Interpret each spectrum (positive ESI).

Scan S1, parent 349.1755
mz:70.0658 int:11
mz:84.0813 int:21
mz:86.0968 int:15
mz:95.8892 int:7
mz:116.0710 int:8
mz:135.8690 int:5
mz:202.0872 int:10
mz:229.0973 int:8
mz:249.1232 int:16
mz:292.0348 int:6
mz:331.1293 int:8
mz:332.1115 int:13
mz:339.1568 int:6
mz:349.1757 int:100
Ion formula probably C18H25N2O5+. This scan alone may not settle the call. Estimated probability 0.74. Observed at 112 s.
Peaks:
349.1757: C18H25N2O5+ (precursor)
249.1232: C13H17N2O3+
229.0973: C13H13N2O2+
202.0872: C12H12NO2+
116.0710: C5H10NO2+
86.0968: C5H12N+
84.0813: C5H10N+
70.0658: C4H8N+

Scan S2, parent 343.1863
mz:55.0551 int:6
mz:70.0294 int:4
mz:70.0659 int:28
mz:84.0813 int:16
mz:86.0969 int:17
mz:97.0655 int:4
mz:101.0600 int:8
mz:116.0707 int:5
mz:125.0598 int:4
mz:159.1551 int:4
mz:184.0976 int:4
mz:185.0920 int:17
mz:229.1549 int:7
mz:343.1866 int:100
Ion formula probably C16H27N2O6+. Another ion of the same compound would help confirm this. Estimated probability 0.57. Observed at 113 s.
Peaks:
343.1866: C16H27N2O6+ (precursor)
229.1549: C11H21N2O3+
185.0920: C8H13N2O3+
184.0976: C9H14NO3+
125.0598: C7H9O2+
116.0707: C5H10NO2+
101.0600: C5H9O2+
97.0655: C6H9O+
86.0969: C5H12N+
84.0813: C5H10N+
70.0659: C4H8N+
70.0294: C3H4NO+
55.0551: C4H7+

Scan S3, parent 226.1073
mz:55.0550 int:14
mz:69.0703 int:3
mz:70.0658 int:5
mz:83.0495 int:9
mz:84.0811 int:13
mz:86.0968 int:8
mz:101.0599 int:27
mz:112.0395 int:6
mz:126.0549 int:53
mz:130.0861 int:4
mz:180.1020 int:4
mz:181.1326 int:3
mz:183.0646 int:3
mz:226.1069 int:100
The ion is C11H16NO4+. This scan alone may not settle the call. Estimated probability 0.91. Observed at 115 s.
Peaks:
226.1069: C11H16NO4+ (precursor)
183.0646: C9H11O4+
180.1020: C10H14NO2+
130.0861: C6H12NO2+
126.0549: C6H8NO2+
112.0395: C5H6NO2+
101.0599: C5H9O2+
86.0968: C5H12N+
84.0811: C5H10N+
83.0495: C5H7O+
70.0658: C4H8N+
69.0703: C5H9+
55.0550: C4H7+

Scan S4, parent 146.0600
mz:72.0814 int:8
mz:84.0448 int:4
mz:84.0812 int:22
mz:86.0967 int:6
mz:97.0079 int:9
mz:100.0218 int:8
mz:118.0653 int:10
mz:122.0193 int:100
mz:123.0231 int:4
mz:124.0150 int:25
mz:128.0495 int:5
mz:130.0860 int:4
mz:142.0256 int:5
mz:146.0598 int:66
Ion formula probably C9H8NO+. Possibly formed in the source. Much of the strong signal is not assigned to this ion. Observed at 115 s.

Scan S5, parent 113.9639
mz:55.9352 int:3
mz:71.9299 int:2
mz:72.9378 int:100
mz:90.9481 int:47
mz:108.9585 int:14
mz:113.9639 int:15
Likely iron adduct ion: FeC2H4NO+. Estimated probability 0.97. Observed at 116 s.

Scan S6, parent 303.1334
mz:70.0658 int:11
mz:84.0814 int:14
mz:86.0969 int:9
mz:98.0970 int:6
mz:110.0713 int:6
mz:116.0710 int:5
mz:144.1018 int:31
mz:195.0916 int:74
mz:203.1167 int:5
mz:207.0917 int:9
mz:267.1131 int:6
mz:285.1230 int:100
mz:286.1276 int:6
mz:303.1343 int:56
Tentatively Aspergillspin B, OCC(O)C(O)CC(O)c1nccc2c1[nH]c1ccccc12 (C16H18N2O4, [M+H]+). Estimated probability 0.54. Observed at 118 s.
Ranked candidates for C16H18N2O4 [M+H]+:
Aspergillspin B, OCC(O)C(O)CC(O)c1nccc2c1[nH]c1ccccc12: 0.54
something else: 0.46
Peaks:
303.1343: C16H19N2O4+ (precursor)
285.1230: C16H17N2O3+
267.1131: C16H15N2O2+
207.0917: C14H11N2+
195.0916: C13H11N2+
144.1018: C7H14NO2+
116.0710: C5H10NO2+
98.0970: C6H12N+
86.0969: C5H12N+
84.0814: C5H10N+
70.0658: C4H8N+

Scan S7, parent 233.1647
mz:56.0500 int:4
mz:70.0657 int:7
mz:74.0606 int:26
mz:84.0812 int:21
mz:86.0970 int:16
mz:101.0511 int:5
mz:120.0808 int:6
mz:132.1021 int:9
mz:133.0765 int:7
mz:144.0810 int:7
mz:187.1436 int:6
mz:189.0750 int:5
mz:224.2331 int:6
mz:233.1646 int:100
Likely formula C14H20N2O ([M+H]+, ion C14H21N2O+). This scan alone may not settle the call. Estimated probability 0.74. Observed at 119 s.
Ranked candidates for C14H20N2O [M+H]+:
Cc1cccc(C)c1NC(=O)C1CCCCN1: 0.08
Pyrrocaine, Cc1cccc(C)c1NC(=O)CN1CCCC1: 0.03
something else: 0.89
Peaks:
233.1646: C14H21N2O+ (precursor)
144.0810: C10H10N+
133.0765: C8H9N2+
120.0808: C8H10N+
86.0970: C5H12N+
84.0812: C5H10N+
74.0606: C3H8NO+
70.0657: C4H8N+
56.0500: C3H6N+

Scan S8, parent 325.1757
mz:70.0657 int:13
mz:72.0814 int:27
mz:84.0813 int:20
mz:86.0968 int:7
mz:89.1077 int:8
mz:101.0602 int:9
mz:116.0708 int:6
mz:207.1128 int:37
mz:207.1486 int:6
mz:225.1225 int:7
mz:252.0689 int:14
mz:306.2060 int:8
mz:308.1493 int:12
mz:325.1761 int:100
Ion formula probably C16H25N2O5+. This spectrum alone may not be enough to confirm it. Estimated probability 0.67. Observed at 119 s.
Peaks:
325.1761: C16H25N2O5+ (precursor)
308.1493: C16H22NO5+
207.1486: C12H19N2O+
207.1128: C11H15N2O2+
116.0708: C5H10NO2+
101.0602: C5H9O2+
89.1077: C4H13N2+
86.0968: C5H12N+
84.0813: C5H10N+
72.0814: C4H10N+
70.0657: C4H8N+

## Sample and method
Organism: Rattus norvegicus
Mass spectrometer: Q Exactive
Method: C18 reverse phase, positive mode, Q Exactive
Material: feces
Strain: Sprague Dawley
Latitude and longitude as deposited: 42.06 N, 87.67 W
Extract: methanol-water methanol-water (1:1)
Treatment: control diet
Time: time point 1
Title: ONR Primary - Stool and Plasma
